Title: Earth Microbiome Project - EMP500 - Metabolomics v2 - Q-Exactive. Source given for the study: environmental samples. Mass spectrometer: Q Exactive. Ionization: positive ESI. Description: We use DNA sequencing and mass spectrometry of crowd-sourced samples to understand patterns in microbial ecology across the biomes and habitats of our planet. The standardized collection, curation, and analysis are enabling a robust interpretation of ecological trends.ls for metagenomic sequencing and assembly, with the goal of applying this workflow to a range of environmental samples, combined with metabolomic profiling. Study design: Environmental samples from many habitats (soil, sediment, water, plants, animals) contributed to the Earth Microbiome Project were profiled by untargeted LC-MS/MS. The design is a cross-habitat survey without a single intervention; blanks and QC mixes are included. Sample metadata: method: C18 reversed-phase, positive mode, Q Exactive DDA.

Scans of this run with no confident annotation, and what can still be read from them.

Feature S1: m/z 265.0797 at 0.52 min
149.0322:999 [C5H6N2NaO2+] 265.0792:896 [C10H14N2NaO5+ (precursor)] 84.0808:141 [C5H10N+] 86.0964:117 [C5H12N+] 233.1039:86 150.0775:83 70.0656:73 [C4H8N+] 110.0712:69 81.0699:62 [C6H9+] 139.0370:50 [C5H8NaO3+]
137.0461:49 72.0810:49 [C4H10N+] 129.1021:43 [C6H13N2O+] 67.0547:43 [C5H7+] 221.1103:42 83.0862:41 [C6H11+] 130.0867:41 [C6H12NO2+] 95.0861:40 [C7H11+] 235.0616:38 175.1199:34
208.1763:34 152.0713:33
ID: [M+Na]+ of C10H14N2O5; probably Thymidine, Cc1cn(C2CC(O)C(CO)O2)c(=O)[nH]c1=O or a near isomer. Estimated probability 0.72.
Ranked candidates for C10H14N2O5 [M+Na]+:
Thymidine, Cc1cn(C2CC(O)C(CO)O2)c(=O)[nH]c1=O, p=0.47
Cc1cn(C2OCC(O)C2CO)c(=O)nc1O, p=0.04
none of these, p=0.49

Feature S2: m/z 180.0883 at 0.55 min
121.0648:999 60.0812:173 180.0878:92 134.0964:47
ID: The ion is C7H10N5O+. This scan alone may not settle the call.

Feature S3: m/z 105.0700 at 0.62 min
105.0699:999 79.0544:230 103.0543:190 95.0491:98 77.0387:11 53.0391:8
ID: The ion is C8H9+.

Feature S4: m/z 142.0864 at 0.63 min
142.0864:999 [C7H12NO2+ (precursor)] 113.9637:335 96.0808:247 [C6H10N+] 125.0598:226 [C7H9O2+] 124.0758:200 [C7H10NO+] 131.9743:199 72.9375:195 100.0756:135 [C5H10NO+] 99.0805:131 [C6H11O+] 114.0914:105 [C6H12NO+]
90.9478:104 56.9427:70 57.0340:45 [C3H5O+] 99.0441:44 [C5H7O2+] 81.0701:42 [C6H9+] 97.0649:41 [C6H9O+] 86.0603:37 [C4H8NO+] 70.0655:37 [C4H8N+] 118.9632:37 116.9662:35
98.0966:33 [C6H12N+] 82.0652:32 [C5H8N+]
ID: The ion is C7H12NO2+. Estimated probability 0.99.

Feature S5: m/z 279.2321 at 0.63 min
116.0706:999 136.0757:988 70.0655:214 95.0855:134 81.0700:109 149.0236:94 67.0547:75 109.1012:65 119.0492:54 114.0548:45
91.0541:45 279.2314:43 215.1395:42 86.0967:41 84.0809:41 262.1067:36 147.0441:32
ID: Small ions: 109.1012 C8H13+, 95.0855 C7H11+, 81.0700 C6H9+, 70.0655 C4H8N+, 67.0547 C5H7+.

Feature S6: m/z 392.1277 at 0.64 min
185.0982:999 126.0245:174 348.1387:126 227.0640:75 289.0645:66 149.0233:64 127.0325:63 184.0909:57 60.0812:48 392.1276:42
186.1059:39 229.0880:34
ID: Ranked ion formulas (unconfirmed): C18H22N3O5S+ 0.90. The first would be C18H21N3O5S as [M+H]+. If C18H22N3O5S+: fragments: 348.1387 C17H22N3O3S+, 289.0645 C14H13N2O3S+, 227.0640 C13H11N2S+, 184.0909 C8H14N3S+, 149.0233 C8H5O3+, 127.0325 C5H7N2S+, 60.0812 C3H10N+. Neutral losses: CO2 to 348.1387.

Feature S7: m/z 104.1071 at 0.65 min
104.1070:999 [C5H14NO+ (precursor)] 60.0812:191 [C3H10N+] 97.0077:83 79.0545:50 58.0656:45 [C3H8N+] 95.0492:20 78.9973:14
ID: Tentatively Choline, C[N+](C)(C)CCO or a related isomer (C5H14NO, [M]+). Estimated probability 0.69.
Ranked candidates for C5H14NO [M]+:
Choline, C[N+](C)(C)CCO, p=0.46
none of these, p=0.54

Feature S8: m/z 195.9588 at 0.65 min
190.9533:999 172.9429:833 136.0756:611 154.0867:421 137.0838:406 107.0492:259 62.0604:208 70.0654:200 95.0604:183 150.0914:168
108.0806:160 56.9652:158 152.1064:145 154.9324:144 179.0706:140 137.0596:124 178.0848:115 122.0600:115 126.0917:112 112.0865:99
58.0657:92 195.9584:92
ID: Reads as inorganic or metal-containing ion. This scan alone may not settle the call. Estimated probability 0.78.
